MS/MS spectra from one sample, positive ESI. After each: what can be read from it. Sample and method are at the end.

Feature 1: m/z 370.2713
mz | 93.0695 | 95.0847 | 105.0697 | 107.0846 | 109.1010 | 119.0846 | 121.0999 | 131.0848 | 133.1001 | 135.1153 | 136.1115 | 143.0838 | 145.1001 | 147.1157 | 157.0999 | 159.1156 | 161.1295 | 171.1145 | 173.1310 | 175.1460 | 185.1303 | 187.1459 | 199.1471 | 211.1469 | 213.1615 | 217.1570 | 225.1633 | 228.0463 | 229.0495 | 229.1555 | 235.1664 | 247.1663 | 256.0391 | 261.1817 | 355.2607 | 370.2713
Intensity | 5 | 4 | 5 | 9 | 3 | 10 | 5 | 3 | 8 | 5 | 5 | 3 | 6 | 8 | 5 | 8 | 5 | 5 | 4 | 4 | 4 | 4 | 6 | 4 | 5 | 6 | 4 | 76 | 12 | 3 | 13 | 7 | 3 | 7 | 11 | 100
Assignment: Tentative composition C24H36NO2+. Another ion of the same compound would help confirm this. Retention 289 s.

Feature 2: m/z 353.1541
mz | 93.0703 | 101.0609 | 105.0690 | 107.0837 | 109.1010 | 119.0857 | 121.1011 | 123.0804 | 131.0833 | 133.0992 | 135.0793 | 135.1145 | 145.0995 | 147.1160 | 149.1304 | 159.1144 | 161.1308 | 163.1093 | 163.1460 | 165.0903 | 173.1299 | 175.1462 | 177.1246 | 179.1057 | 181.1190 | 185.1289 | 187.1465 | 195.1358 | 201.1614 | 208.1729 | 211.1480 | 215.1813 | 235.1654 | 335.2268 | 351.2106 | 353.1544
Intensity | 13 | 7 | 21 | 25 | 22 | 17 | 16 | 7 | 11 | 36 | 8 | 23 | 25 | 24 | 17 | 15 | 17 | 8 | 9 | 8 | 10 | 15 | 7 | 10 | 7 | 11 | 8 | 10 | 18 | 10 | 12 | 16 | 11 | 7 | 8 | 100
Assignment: Precursor loses C6H8O6 to 177.1246. Small ions: 101.0609 C5H9O2+, 93.0703 C7H9+. Retention 315 s.

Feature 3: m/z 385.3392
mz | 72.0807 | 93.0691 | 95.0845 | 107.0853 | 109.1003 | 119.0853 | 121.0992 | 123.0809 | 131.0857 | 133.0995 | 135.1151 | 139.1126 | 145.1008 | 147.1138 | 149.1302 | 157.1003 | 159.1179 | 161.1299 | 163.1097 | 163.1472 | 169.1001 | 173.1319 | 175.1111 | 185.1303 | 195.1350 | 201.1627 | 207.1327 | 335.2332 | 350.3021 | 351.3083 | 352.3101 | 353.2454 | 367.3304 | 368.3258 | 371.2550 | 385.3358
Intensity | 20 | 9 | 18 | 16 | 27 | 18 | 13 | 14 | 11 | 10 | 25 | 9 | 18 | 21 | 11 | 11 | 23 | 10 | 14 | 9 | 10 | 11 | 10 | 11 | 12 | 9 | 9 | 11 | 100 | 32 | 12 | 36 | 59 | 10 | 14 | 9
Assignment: Tentative composition C22H45N2O3+. Retention 318 s.
Fragment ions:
  72.0807 C4H10N+
  93.0691 C7H9+
  95.0845 C7H11+
  107.0853 C8H11+
  109.1003 C8H13+
  119.0853 C9H11+
  121.0992 C9H13+
  123.0809 C8H11O+
  131.0857 C10H11+
  133.0995 C10H13+
  135.1151 C10H15+
  139.1126 C9H15O+
  145.1008 C11H13+
  147.1138 C6H15N2O2+
  149.1302 C11H17+
  157.1003 C12H13+
  159.1179 C12H15+
  161.1299 C12H17+
  163.1097 C11H15O+
  163.1472 C12H19+
  169.1001 C13H13+
  173.1319 C13H17+
  175.1111 C12H15O+
  185.1303 C14H17+
  195.1350 C12H19O2+
  201.1627 C15H21+
  350.3021 C22H40NO2+ (H2O + NH3 lost)
  367.3304 C22H43N2O2+ (H2O lost)

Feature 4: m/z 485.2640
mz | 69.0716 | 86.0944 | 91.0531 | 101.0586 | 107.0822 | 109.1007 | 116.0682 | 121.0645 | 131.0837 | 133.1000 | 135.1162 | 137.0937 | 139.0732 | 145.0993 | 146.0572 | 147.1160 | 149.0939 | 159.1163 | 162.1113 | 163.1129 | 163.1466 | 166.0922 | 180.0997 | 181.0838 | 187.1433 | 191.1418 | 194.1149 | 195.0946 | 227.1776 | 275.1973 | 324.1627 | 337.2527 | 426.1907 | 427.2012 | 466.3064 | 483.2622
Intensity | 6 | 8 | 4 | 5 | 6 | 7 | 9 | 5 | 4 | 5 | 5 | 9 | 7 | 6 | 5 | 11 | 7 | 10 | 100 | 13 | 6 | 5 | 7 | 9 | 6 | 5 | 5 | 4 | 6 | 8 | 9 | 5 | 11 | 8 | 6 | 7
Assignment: Precursor loses C3H9N to 426.1907. Small ions: 86.0944 C5H12N+. Retention 332 s.

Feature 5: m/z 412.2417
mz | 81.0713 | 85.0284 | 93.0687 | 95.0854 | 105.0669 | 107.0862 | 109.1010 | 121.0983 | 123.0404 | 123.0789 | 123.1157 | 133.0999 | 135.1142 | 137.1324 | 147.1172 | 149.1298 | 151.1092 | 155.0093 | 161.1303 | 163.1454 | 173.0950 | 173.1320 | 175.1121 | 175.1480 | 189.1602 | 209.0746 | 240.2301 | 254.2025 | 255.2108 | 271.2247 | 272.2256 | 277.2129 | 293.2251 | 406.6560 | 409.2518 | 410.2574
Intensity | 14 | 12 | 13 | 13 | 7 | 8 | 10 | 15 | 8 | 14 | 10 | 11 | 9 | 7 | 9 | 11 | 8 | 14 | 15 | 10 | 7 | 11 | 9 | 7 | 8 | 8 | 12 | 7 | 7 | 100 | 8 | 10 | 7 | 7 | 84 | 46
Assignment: Tentative composition C18H39NO7P+. A better scan would help confirm this. Retention 335 s.
Fragment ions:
  81.0713 C6H9+
  85.0284 C4H5O2+
  93.0687 C7H9+
  95.0854 C7H11+
  107.0862 C8H11+
  109.1010 C8H13+
  123.0789 C8H11O+
  123.1157 C9H15+
  133.0999 C10H13+
  137.1324 C10H17+
  147.1172 C11H15+
  151.1092 C10H15O+
  155.0093 C3H8O5P+
  161.1303 C12H17+
  173.0950 C12H13O+
  173.1320 C13H17+
  175.1121 C12H15O+
  175.1480 C13H19+
  240.2301 C15H30NO+
  271.2247 C16H31O3+
  293.2251 C15H34O3P+

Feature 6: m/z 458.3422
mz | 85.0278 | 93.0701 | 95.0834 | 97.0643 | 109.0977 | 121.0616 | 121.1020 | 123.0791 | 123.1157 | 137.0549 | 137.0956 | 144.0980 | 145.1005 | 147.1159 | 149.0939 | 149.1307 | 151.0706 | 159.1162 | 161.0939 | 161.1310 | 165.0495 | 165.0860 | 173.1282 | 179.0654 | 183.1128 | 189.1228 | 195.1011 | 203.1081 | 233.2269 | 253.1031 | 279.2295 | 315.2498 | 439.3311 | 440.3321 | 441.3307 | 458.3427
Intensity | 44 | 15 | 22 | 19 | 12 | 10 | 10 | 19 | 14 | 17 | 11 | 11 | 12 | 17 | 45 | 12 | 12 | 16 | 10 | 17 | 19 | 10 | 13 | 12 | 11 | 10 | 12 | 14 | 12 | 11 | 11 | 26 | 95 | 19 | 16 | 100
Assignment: Likely formula C25H47NO6 ([M+H]+, ion C25H48NO6+). A better scan would help confirm this. Retention 348 s.
Fragment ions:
  85.0278 C4H5O2+
  93.0701 C7H9+
  95.0834 C7H11+
  97.0643 C6H9O+
  121.1020 C9H13+
  123.0791 C8H11O+
  123.1157 C9H15+
  137.0956 C9H13O+
  145.1005 C11H13+
  147.1159 C11H15+
  149.0939 C10H13O+
  149.1307 C11H17+
  159.1162 C12H15+
  161.0939 C11H13O+
  161.1310 C12H17+
  195.1011 C11H15O3+
  203.1081 C13H15O2+
  233.2269 C17H29+
  279.2295 C18H31O2+
  315.2498 C18H35O4+
  458.3427 C25H48NO6+ precursor

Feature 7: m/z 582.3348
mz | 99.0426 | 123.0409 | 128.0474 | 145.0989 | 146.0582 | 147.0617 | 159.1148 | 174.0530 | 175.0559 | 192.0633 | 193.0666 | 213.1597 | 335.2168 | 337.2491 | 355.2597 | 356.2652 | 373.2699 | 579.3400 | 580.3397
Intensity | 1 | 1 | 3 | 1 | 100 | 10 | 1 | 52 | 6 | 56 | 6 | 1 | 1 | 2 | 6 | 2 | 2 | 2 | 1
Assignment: Tentative composition C34H48NO7+. Retention 349 s.
Fragment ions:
  146.0582 C9H8NO+
  174.0530 C10H8NO2+
  192.0633 C10H10NO3+
  355.2597 C24H35O2+

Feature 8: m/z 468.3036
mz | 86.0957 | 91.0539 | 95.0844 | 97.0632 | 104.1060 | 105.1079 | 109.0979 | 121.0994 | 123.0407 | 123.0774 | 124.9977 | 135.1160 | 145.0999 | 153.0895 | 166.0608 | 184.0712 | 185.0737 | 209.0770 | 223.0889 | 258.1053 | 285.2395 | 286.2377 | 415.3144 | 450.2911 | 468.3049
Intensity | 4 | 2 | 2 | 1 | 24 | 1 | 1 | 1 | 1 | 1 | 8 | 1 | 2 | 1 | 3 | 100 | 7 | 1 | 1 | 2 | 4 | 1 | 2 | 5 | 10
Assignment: Composition C22H47NO7P+; not identified further. A better scan would help confirm this. Retention 361 s.
Fragment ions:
  104.1060 C5H14NO+
  124.9977 C2H6O4P+
  184.0712 C5H15NO4P+
  285.2395 C17H33O3+
  450.2911 C22H45NO6P+ (H2O lost)
  468.3049 C22H47NO7P+ precursor

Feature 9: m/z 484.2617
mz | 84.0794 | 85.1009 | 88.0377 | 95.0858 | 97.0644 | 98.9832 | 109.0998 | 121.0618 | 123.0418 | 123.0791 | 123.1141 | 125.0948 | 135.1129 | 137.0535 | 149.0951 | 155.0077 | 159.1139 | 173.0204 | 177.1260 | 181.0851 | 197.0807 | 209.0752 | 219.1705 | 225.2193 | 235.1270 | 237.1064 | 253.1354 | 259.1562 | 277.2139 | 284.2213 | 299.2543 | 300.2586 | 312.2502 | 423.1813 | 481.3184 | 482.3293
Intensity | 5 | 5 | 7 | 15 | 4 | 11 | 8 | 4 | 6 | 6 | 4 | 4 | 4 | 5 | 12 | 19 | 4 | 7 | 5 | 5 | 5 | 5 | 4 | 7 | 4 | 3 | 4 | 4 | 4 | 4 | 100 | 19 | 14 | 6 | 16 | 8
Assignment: Tentatively the lipid LPS 15:0 (C21H42NO9P, [M+H]+). Retention 369 s.
Fragment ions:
  84.0794 C5H10N+
  85.1009 C6H13+
  88.0377 C3H6NO2+
  95.0858 C7H11+
  97.0644 C6H9O+
  98.9832 H4O4P+
  109.0998 C8H13+
  123.0418 C7H7O2+
  123.0791 C8H11O+
  125.0948 C8H13O+
  149.0951 C10H13O+
  173.0204 C3H10O6P+
  177.1260 C12H17O+
  181.0851 C10H13O3+
  197.0807 C10H13O4+
  225.2193 C15H29O+
  284.2213 C16H30NO3+
  299.2543 C18H35O3+
  312.2502 C18H34NO3+

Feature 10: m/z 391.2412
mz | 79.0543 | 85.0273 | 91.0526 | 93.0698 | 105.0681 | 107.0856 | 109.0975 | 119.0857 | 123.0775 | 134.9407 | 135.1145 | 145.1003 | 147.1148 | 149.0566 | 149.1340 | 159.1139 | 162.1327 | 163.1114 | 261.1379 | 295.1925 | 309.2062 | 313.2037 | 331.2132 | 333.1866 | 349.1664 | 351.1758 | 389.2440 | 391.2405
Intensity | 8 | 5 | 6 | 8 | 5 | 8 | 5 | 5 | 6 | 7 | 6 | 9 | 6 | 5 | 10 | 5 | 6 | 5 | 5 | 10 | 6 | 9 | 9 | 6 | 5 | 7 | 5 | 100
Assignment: Tentative composition C21H36NaO5+. A better scan would help confirm this. Retention 378 s.
Fragment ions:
  79.0543 C6H7+
  93.0698 C7H9+
  107.0856 C8H11+
  119.0857 C9H11+
  123.0775 C6H12NaO+
  145.1003 C11H13+
  149.0566 C7H10NaO2+
  163.1114 C11H15O+
  295.1925 C17H27O4+ (C4H9NaO lost)
  309.2062 C18H29O4+ (C3H7NaO lost)
  391.2405 C21H36NaO5+ precursor

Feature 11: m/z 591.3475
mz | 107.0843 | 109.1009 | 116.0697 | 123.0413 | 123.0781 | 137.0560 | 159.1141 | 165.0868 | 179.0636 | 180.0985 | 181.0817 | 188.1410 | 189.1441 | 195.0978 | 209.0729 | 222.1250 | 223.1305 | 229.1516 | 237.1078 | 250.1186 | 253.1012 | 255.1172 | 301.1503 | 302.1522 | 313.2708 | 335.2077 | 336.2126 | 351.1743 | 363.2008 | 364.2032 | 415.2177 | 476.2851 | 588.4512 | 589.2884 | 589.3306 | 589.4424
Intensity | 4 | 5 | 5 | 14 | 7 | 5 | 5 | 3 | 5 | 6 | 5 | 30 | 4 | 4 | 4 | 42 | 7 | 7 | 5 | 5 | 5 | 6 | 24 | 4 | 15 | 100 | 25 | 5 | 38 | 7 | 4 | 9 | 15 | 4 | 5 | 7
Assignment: Tentative composition C34H47N4O5+. Retention 381 s.
Fragment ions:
  109.1009 C8H13+
  116.0697 C5H10NO2+
  123.0413 C2H7N2O4+
  137.0560 C3H9N2O4+
  179.0636 C5H11N2O5+
  181.0817 C5H13N2O5+
  188.1410 C13H18N+
  195.0978 C6H15N2O5+
  229.1516 C11H21N2O3+
  250.1186 C12H16N3O3+
  253.1012 C20H13+
  255.1172 C20H15+
  313.2708 C19H37O3+
  363.2008 C18H27N4O4+
  415.2177 C23H31N2O5+
  476.2851 C29H38N3O3+

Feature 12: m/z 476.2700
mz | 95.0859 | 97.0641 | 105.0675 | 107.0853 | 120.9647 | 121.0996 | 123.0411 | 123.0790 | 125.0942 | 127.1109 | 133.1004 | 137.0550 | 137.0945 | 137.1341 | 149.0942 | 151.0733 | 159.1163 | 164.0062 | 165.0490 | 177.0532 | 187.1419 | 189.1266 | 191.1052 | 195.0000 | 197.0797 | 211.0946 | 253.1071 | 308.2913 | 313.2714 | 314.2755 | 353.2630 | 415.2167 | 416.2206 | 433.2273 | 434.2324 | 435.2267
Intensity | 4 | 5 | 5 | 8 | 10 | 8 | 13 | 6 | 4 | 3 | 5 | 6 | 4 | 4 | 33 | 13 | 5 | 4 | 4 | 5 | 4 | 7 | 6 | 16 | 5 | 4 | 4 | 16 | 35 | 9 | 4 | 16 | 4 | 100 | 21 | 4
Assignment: Probably LPE 16:0, C21H44NO7P, as [M+Na]+. Retention 392 s.
Fragment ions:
  97.0641 C6H9O+
  107.0853 C8H11+
  123.0411 C5H8NaO2+
  133.1004 C10H13+
  137.0550 C6H10NaO2+
  159.1163 C12H15+
  189.1266 C13H17O+
  313.2714 C19H37O3+
  415.2167 C19H37NaO6P+ (C2H7NO lost)
  433.2273 C19H39NaO7P+ (C2H5N lost)

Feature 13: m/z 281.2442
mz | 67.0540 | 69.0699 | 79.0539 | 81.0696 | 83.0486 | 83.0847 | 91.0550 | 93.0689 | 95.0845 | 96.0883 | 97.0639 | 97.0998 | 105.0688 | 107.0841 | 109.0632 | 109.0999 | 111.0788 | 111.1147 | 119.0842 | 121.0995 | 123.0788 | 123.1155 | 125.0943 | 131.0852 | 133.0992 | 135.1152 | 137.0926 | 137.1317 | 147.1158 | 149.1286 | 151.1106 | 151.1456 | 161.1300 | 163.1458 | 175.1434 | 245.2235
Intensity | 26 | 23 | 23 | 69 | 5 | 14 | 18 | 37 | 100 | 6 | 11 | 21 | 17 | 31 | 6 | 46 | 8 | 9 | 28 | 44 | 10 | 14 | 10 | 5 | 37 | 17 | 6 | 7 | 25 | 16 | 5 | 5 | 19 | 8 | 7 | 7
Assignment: Composition C18H33O2+; not identified further. A better scan would help confirm this. Retention 403 s.
Fragment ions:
  67.0540 C5H7+
  69.0699 C5H9+
  79.0539 C6H7+
  81.0696 C6H9+
  83.0486 C5H7O+
  83.0847 C6H11+
  91.0550 C7H7+
  93.0689 C7H9+
  95.0845 C7H11+
  97.0639 C6H9O+
  97.0998 C7H13+
  105.0688 C8H9+
  107.0841 C8H11+
  109.0632 C7H9O+
  109.0999 C8H13+
  111.0788 C7H11O+
  111.1147 C8H15+
  119.0842 C9H11+
  121.0995 C9H13+
  123.0788 C8H11O+
  123.1155 C9H15+
  125.0943 C8H13O+
  131.0852 C10H11+
  133.0992 C10H13+
  135.1152 C10H15+
  137.1317 C10H17+
  147.1158 C11H15+
  151.1106 C10H15O+
  163.1458 C12H19+
  245.2235 C18H29+ (2 H2O lost)

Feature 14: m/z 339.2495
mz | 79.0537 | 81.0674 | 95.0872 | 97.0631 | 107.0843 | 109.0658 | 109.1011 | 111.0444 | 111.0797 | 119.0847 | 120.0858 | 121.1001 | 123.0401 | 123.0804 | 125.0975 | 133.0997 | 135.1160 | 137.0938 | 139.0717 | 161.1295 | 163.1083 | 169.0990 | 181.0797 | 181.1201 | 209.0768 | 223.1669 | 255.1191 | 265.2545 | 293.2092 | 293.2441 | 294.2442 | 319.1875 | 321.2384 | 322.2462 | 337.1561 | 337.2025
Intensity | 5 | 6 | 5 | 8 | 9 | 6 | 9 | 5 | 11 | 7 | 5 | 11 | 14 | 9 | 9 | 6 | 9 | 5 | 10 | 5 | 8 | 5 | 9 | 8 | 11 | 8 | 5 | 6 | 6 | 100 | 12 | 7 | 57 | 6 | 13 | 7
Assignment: Tentative composition C20H35O4+. Retention 413 s.
Fragment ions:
  79.0537 C6H7+
  97.0631 C6H9O+
  107.0843 C8H11+
  109.0658 C7H9O+
  109.1011 C8H13+
  111.0444 C6H7O2+
  111.0797 C7H11O+
  119.0847 C9H11+
  121.1001 C9H13+
  123.0804 C8H11O+
  125.0975 C8H13O+
  133.0997 C10H13+
  135.1160 C10H15+
  137.0938 C9H13O+
  169.0990 C13H13+
  181.1201 C11H17O2+
  223.1669 C14H23O2+
  265.2545 C18H33O+ (C2H2O3 lost)
  293.2092 C18H29O3+ (C2H6O lost)
  293.2441 C19H33O2+ (CH2O2 lost)
  321.2384 C20H33O3+ (H2O lost)

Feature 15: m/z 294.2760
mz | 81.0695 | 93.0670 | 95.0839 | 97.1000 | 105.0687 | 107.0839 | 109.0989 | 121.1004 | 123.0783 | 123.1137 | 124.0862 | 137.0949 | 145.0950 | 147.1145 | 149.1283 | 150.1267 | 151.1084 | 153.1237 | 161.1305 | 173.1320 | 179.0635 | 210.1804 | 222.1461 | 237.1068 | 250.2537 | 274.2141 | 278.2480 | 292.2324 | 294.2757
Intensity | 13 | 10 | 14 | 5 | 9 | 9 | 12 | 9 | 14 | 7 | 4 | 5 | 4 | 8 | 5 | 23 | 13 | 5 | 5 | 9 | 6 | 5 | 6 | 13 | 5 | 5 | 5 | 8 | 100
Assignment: Small ions: 97.1000 C7H13+. Tentative formulas, best first: C19H36NO+ (51% of fragment height). Retention 420 s.

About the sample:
Species: Mus musculus
Acquired on: maXis
Preparation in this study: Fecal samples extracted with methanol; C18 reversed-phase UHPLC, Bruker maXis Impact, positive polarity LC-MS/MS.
Sample metadata: material: feces; method: C18 RP-UHPLC, positive mode, maXis Impact; extract: methanol
Dataset: SEED Mouse Fecal
Keywords: mouse, fecal, SEED
